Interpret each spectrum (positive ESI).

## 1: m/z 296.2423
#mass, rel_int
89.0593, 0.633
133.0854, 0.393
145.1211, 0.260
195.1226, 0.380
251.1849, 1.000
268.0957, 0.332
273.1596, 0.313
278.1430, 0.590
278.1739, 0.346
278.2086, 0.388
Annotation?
Precursor loses C2H7N to 251.1849. Composition C14H34NO5+; not identified further. This scan alone may not settle the call. Elutes at 5.1 min.

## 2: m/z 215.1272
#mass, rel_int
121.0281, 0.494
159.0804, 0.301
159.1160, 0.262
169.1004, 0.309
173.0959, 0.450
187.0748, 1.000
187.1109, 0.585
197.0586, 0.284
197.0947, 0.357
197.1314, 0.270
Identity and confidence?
Tentative composition C11H19O4+. This ion alone may not settle the call. Elutes at 5.1 min.

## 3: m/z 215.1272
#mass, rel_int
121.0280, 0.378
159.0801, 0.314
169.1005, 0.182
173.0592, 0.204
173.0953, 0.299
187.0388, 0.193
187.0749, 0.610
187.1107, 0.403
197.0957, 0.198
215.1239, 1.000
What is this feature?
Tentative composition C11H19O4+. This ion alone may not settle the call. Elutes at 5.2 min.

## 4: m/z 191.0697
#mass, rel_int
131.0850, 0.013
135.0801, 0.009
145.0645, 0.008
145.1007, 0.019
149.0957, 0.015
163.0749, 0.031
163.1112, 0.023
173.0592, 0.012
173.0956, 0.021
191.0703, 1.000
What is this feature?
Precursor loses H2O to 173.0592, CO to 163.0749, CH2O2 to 145.0645. Tentative composition C11H11O3+. Confidence 0.82. Elutes at 5.3 min.

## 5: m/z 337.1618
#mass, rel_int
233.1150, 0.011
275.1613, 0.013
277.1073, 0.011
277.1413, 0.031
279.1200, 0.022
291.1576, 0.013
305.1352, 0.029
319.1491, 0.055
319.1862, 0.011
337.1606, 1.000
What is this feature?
Precursor loses CH4O to 305.1352, C2H4O2 to 277.1413. Composition C16H26NaO6+; not identified further. This scan alone may not settle the call. Elutes at 5.5 min.

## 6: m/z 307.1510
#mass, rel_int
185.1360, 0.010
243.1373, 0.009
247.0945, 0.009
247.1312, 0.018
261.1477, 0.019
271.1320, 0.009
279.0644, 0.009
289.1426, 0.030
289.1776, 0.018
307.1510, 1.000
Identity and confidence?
Precursor loses C2H4O2 to 247.1312. Elutes at 5.6 min.

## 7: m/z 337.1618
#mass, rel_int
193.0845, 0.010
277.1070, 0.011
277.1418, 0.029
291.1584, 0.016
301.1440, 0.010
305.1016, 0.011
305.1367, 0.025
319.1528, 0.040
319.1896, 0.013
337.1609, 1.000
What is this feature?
Precursor loses CH4O to 305.1367, C2H4O2 to 277.1418. Tentative composition C16H26NaO6+. This scan alone may not settle the call. Elutes at 5.7 min.

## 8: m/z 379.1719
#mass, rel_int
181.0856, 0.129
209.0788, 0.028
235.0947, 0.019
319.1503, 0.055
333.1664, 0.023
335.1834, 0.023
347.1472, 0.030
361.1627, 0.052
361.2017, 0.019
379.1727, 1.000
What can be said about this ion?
Precursor loses CO2 to 335.1834, CH2O2 to 333.1664, C2H4O2 to 319.1503. Ion C18H28NaO7+, likely [M+Na]+ of C18H28O7; structure open. This scan alone may not settle the call. Confidence 0.80. Elutes at 5.7 min.

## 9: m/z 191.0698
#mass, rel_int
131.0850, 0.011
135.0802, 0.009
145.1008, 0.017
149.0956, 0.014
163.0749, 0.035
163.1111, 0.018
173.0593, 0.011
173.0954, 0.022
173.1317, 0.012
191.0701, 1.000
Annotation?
Precursor loses H2O to 173.0593, CO to 163.0749. Tentative composition C11H11O3+. Confidence 0.82. Elutes at 5.7 min.

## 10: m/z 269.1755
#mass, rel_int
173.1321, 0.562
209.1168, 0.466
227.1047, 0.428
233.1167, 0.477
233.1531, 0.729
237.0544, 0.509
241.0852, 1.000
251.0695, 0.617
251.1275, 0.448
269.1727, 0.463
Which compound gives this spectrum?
No annotation. Elutes at 5.8 min.

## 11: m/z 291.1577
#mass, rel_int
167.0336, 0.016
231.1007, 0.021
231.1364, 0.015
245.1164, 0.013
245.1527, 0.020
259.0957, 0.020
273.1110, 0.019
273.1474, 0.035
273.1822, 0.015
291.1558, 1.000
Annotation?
Precursor loses H2O to 273.1474, CH2O2 to 245.1527, C2H6O to 245.1164, C2H4O2 to 231.1364. Ranked ion formulas (unconfirmed): C17H23O4+ (score 0.91, explains 60%). The first would be C17H22O4 as [M+H]+. Elutes at 5.9 min.

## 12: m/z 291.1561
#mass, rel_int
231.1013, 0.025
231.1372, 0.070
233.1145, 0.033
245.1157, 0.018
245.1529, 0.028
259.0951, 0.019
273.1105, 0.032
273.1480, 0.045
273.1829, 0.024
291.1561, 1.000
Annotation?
Tentative composition C15H24NaO4+. Elutes at 6.0 min.

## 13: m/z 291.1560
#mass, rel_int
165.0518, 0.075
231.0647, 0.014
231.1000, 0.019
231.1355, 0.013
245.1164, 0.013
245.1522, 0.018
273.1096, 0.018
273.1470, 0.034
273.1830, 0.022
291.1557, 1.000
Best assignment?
Precursor loses C2H4O2 to 231.1355. Elutes at 6.2 min.

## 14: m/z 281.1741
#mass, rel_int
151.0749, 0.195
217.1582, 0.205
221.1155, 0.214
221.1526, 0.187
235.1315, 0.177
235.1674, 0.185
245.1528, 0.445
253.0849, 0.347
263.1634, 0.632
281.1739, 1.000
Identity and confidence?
Precursor loses H2O to 263.1634, 2 H2O to 245.1528, C2H4O2 to 221.1526, CH2O2 + H2O to 217.1582. Ion C16H25O4+, likely [M+H]+ of C16H24O4; structure open. Confidence 0.84. Elutes at 6.3 min.

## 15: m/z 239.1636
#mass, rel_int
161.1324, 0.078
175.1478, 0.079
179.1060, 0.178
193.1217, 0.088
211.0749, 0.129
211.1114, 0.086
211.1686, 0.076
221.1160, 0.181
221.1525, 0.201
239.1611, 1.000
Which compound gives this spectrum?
Precursor loses H2O to 221.1525, CO to 211.1686, C2H6O to 193.1217, CH2O2 + H2O to 175.1478. Ion C14H23O3+, likely [M+H]+ of C14H22O3; structure open. Confidence 0.78. Elutes at 6.3 min.

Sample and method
Source given for the study: environmental samples
Mass spectrometer: LTQ Orbitrap Elite
Material: sea spray aerosol on filter
Study: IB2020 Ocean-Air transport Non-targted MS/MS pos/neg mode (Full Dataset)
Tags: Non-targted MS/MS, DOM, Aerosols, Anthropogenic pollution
